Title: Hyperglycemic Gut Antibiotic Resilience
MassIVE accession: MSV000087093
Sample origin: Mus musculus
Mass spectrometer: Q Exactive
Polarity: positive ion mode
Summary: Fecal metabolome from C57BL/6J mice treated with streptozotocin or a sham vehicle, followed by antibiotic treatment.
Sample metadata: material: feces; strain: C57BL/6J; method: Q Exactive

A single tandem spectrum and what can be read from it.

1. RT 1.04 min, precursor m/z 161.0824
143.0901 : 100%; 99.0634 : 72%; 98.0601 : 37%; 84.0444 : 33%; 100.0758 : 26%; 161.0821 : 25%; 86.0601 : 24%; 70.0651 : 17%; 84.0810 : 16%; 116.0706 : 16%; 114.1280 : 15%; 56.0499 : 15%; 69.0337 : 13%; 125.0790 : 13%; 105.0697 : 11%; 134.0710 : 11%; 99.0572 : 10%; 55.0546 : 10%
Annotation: Mass differences fit HCN to 134.0710. Tentative composition C8H9N4+. A better scan would help confirm this.
